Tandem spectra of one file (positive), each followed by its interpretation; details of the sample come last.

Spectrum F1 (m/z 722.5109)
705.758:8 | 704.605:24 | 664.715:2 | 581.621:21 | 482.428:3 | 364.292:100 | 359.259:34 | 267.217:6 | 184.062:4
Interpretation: Best ion formula, uncertain: C41H73NO7P+. Retention time: 42.5 min.

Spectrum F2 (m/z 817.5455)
800.714:26 | 799.528:40 | 772.632:17 | 758.859:10 | 632.910:14 | 632.237:27 | 576.297:12 = C30H45N2O7P+• | 505.344:38 | 487.351:10 | 481.381:16 = C29H54O3P+ | 463.308:100 = C26H44N2O3P+ | 461.255:77 = C25H38N2O4P+ | 433.248:19 = C27H33N2O3+ | 183.952:10
Interpretation: Tentatively the lipid PC 38:9 (C46H74NO8P, [M+NH4]+). This scan alone may not settle the call. Confidence 0.59. Retention time: 42.6 min.

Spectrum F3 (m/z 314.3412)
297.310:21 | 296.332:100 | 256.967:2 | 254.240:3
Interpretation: Best ion formula, uncertain: C20H44NO+. Retention time: 42.7 min.

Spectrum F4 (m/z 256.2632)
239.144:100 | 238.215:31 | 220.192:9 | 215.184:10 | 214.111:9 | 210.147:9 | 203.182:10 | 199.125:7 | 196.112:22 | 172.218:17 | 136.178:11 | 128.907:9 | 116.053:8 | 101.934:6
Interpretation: Best ion formula, uncertain: C16H34NO+. Some main peaks are unassigned, so the spectrum may be mixed. Retention time: 42.7 min.

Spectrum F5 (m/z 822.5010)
767.501:44 | 766.509:13 = C42H72NO11+ loss of C2O2 | 605.339:37 = C29H51NO12+• | 604.407:17 = C31H58NO10+ | 587.384:100 = C34H53NO7+• | 586.354:45 | 387.177:12 | 386.101:13 = C23H16NO5+ | 383.232:7 | 382.212:11 = C24H30O4+• | 369.151:10 = C28H19N+• | 368.257:25 = C24H34NO2+ | 326.104:6 | 325.212:9
Interpretation: Best ion formula, uncertain: C44H72NO13+. This scan alone may not settle the call. Confidence 0.82. Retention time: 42.7 min.

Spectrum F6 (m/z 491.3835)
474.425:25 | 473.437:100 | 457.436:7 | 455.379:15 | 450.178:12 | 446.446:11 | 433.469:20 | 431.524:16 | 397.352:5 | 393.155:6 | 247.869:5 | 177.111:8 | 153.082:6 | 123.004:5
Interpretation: Best ion formula, uncertain: C29H51N2O4+. This scan alone may not settle the call. Some main peaks are unassigned, so the spectrum may be mixed. Retention time: 42.8 min.

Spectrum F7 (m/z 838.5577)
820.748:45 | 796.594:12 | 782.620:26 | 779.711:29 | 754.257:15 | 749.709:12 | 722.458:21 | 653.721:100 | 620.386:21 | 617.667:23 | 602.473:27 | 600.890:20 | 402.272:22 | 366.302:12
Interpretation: Best ion formula, uncertain: C46H81NO10P+. This scan alone may not settle the call. Some main peaks are unassigned, so the spectrum may be mixed. Retention time: 42.8 min.

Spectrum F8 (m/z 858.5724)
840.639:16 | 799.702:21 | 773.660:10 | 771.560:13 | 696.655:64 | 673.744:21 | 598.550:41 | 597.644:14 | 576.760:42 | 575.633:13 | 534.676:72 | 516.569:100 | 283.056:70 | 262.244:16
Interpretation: Best ion formula, uncertain: C48H81N3O8P+. This ion alone may not settle the call. Some main peaks are unassigned, so the spectrum may be mixed. Retention time: 42.9 min.

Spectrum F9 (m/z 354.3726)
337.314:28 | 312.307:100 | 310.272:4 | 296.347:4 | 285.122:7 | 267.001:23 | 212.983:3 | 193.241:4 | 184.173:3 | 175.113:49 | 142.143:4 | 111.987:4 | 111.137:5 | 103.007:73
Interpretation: Best ion formula, uncertain: C23H48NO+. This scan alone may not settle the call. Retention time: 43.0 min.

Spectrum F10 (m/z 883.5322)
641.582:3 | 623.560:100 = C39H75O5+ | 367.262:15 | 313.227:10 | 311.222:5 = C18H31O4+
Interpretation: Likely the lipid PI 38:6 (C47H79O13P, [M+H]+). This scan alone may not settle the call. Confidence 0.90. Retention time: 43.2 min.

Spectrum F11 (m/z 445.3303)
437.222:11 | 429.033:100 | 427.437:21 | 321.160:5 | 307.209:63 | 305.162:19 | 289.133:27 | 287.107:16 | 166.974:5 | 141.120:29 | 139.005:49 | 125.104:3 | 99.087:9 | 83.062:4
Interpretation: Best ion formula, uncertain: C28H45O4+. This scan alone may not settle the call. Some main peaks are unassigned, so the spectrum may be mixed. Retention time: 43.2 min.

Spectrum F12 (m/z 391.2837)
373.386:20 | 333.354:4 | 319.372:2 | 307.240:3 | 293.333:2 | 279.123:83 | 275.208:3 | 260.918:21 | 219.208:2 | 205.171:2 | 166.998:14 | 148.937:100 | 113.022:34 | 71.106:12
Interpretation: Best ion formula, uncertain: C24H39O4+. This scan alone may not settle the call. Some main peaks are unassigned, so the spectrum may be mixed. Retention time: 43.2 min.

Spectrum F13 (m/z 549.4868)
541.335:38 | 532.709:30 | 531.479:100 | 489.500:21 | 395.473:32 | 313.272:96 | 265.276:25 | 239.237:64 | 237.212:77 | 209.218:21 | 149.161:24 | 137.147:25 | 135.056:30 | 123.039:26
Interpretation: Best ion formula, uncertain: C35H65O4+. Retention time: 43.3 min.

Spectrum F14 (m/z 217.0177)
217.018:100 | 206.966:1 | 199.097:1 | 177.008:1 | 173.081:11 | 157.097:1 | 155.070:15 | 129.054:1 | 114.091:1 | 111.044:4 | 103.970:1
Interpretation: Low-mass fragments fit 111.044 C6H7O2+. No confident formula. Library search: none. Retention time: 43.3 min.

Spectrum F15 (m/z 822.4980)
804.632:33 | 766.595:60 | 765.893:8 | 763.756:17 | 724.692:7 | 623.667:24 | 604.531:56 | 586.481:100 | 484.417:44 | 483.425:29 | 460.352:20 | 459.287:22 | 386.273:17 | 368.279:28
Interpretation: Best ion formula, uncertain: C48H69N3NaO7+. This scan alone may not settle the call. Retention time: 43.3 min.

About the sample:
Organism or sample type: Homo sapiens
Acquired on: LTQ Orbitrap Velos
Treatment: MERS-CoV expressing RFP infection
Material: Calu-3 2B4 cells
Method: lipidomics, positive mode
Time: 12 hours
Study: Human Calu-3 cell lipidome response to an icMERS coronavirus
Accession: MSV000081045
